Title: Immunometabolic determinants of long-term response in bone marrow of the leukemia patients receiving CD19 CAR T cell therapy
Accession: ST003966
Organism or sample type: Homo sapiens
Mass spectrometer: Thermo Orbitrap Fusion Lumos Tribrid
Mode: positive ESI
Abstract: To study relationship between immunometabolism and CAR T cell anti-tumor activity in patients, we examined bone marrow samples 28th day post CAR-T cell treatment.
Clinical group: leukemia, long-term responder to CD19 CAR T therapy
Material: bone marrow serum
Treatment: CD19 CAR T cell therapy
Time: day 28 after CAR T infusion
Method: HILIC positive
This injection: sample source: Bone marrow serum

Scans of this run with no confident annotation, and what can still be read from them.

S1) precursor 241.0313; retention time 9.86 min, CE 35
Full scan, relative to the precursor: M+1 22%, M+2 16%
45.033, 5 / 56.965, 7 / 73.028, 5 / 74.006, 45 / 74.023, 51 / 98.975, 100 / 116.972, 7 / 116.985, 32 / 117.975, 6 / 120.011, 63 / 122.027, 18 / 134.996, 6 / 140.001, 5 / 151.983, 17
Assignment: Low-mass fragments fit 74.023 C2H4NO2+, 45.033 C2H5O+. No confident formula. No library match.

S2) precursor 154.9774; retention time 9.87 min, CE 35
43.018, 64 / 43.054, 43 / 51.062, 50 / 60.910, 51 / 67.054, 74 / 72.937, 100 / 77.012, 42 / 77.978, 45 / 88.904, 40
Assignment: Reads as inorganic or metal-containing ion. A better scan would help confirm this. Estimated probability 0.78.

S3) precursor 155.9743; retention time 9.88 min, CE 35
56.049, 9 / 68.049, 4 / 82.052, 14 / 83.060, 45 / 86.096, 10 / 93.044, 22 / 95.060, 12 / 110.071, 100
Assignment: No confident formula. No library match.

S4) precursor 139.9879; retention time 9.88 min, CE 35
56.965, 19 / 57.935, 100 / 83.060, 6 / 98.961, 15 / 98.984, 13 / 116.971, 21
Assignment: Reads as inorganic or metal-containing ion. Estimated probability 0.80. The spectrum may be mixed.

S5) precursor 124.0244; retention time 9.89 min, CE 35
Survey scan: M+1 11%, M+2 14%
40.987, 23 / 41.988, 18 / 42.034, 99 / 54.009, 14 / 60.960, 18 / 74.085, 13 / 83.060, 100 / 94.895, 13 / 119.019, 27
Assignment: No confident formula. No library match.

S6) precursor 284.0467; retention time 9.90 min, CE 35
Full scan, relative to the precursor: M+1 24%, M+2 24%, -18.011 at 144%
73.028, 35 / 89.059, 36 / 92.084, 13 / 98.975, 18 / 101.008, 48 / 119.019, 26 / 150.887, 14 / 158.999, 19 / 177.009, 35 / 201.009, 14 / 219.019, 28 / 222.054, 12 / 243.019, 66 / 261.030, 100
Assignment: Low-mass fragments fit 73.028 C3H5O2+. No confident formula. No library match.

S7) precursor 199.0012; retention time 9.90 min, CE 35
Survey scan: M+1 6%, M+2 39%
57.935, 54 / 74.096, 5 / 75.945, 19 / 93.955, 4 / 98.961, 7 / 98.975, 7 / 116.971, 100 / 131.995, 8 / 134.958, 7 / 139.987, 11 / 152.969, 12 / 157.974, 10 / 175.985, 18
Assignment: Reads as inorganic or metal-containing ion. Estimated probability 0.80.

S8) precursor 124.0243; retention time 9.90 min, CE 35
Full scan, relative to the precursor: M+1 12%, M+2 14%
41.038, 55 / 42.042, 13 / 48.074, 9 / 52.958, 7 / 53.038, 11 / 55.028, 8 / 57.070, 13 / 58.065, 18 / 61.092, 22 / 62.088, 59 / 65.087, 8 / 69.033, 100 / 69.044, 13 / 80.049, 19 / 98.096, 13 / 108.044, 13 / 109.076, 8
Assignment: Low-mass fragments fit 69.044 C3H5N2+. No confident formula. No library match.

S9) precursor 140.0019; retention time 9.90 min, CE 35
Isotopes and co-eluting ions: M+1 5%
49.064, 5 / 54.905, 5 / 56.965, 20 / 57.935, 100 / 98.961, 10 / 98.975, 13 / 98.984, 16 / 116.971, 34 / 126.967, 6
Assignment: Reads as inorganic or metal-containing ion. Estimated probability 0.80.

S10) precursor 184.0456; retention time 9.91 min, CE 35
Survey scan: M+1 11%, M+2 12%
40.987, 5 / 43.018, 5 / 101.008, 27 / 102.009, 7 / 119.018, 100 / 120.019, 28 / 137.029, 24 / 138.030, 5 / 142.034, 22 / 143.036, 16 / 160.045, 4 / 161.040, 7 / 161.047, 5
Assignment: Mass differences fit C2H2O to 142.034. No confident formula. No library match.

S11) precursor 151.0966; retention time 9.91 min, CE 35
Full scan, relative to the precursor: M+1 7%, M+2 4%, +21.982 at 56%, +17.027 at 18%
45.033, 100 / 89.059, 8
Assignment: Likely Triethylene glycol, OCCOCCOCCO (C6H14O4, [M+H]+). Class: Organooxygen compounds. Estimated probability 0.77.
Peak formulas, by exact mass: 45.033 C2H5O+ | 89.059 C4H9O2+ (*CCOCCO)
Chance of each structure for C6H14O4 [M+H]+: Triethylene glycol, OCCOCCOCCO (0.77) | something else (0.23)

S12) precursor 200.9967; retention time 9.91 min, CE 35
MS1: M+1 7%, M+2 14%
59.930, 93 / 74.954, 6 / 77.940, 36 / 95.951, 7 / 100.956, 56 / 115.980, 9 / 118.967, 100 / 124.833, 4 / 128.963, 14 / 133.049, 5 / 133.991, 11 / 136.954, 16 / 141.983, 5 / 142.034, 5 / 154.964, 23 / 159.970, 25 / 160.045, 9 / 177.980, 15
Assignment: Reads as inorganic or metal-containing ion. Estimated probability 0.80.

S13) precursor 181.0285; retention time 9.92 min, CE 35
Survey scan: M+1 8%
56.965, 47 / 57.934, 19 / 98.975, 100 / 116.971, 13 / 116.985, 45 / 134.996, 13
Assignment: Reads as inorganic or metal-containing ion. Estimated probability 0.80.

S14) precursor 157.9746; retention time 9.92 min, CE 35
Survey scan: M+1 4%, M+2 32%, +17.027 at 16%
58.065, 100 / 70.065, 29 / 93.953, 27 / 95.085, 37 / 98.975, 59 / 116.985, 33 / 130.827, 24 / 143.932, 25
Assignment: Reads as inorganic or metal-containing ion. A better scan would help confirm this. Estimated probability 0.78.

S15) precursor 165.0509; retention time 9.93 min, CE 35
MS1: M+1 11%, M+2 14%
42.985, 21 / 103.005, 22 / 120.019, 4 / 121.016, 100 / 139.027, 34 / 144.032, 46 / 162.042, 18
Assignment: Probably not a sample metabolite as such: magnesium adduct ion, MgC6H9N2O2+. A better scan would help confirm this. Estimated probability 0.74.

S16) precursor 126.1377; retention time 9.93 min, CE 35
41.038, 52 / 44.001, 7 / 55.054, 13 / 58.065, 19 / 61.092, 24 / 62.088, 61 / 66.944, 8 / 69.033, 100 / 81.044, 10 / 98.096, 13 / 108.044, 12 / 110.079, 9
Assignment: No confident formula. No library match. The spectrum may be mixed.

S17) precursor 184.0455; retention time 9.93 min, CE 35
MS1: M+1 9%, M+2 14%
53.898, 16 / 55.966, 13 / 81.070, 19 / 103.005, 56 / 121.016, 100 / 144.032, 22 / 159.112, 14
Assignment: No confident formula. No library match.

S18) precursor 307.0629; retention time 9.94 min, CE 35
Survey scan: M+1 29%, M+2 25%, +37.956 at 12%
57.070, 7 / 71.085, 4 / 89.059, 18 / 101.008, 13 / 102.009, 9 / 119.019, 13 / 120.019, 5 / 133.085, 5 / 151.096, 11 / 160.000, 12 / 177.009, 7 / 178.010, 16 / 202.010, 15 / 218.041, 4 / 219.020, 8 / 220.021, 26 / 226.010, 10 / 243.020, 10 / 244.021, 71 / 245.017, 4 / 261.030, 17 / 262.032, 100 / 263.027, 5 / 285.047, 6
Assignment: Low-mass fragments fit 151.096 C6H15O4+, 89.059 C4H9O2+, 57.070 C4H9+. Often a marker: 89.059 (polyethylene glycol unit); isomers are possible. No confident formula. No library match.

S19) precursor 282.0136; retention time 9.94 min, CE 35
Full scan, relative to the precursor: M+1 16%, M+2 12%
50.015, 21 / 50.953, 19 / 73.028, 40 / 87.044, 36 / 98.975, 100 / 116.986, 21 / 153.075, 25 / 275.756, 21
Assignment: Reads as inorganic or metal-containing ion. A better scan would help confirm this. Estimated probability 0.78.
